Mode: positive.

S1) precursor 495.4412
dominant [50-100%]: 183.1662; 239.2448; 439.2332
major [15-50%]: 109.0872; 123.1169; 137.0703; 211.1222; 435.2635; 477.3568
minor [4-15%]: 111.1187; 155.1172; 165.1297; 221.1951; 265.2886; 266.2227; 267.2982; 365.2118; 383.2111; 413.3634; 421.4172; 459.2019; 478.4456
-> The ion is C31H59O4+. This scan alone may not settle the call. It comes off at 26.0 min.

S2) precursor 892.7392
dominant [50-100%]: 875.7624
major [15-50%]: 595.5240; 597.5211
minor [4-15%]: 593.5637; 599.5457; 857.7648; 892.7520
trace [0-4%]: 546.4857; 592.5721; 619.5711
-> Best ion formula, uncertain: C57H98NO6+. Some main peaks are unassigned, so the spectrum may be mixed. It comes off at 26.0 min.

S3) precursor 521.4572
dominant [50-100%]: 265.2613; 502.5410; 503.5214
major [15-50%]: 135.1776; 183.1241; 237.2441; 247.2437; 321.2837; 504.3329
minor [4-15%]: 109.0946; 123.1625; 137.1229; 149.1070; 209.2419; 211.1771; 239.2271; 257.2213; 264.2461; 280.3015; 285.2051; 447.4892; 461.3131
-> The ion is C33H61O4+. This scan alone may not settle the call. Some main peaks are unassigned, so the spectrum may be mixed. It comes off at 26.0 min.

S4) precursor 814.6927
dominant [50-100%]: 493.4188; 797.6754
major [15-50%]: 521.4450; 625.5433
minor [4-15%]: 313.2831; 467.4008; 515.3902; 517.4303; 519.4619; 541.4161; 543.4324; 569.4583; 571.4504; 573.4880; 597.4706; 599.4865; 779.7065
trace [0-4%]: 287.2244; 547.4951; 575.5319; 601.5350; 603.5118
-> Best ion formula, uncertain: C51H92NO6+. It comes off at 25.9 min.

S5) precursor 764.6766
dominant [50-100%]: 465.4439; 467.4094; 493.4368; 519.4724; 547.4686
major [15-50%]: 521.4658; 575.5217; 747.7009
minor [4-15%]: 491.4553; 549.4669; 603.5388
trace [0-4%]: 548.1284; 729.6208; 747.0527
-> The ion is C47H90NO6+. It comes off at 26.0 min.

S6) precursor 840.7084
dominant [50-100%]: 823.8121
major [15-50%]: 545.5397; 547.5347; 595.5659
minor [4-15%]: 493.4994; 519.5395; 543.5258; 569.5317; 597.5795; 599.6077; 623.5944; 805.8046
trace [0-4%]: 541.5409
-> Best ion formula, uncertain: C53H94NO6+. This scan alone may not settle the call. Some main peaks are unassigned, so the spectrum may be mixed. It comes off at 25.9 min.

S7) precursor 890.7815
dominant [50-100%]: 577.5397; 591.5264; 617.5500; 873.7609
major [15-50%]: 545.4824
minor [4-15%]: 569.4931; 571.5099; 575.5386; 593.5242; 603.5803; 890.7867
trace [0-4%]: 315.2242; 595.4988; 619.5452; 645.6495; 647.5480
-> Best ion formula, uncertain: C55H104NO7+. This scan alone may not settle the call. It comes off at 25.9 min.

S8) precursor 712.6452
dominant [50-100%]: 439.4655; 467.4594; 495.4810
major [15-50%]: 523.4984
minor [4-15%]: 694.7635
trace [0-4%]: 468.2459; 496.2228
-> The ion is C43H86NO6+. This scan alone may not settle the call. Some main peaks are unassigned, so the spectrum may be mixed. It comes off at 25.9 min.

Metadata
Species: Homo sapiens
Instrument: LTQ Velos ETD
Sample: method: LC-MS/MS lipidomics positive mode; clinical group: reference population, no known metabolic disease; material: blood plasma
Project: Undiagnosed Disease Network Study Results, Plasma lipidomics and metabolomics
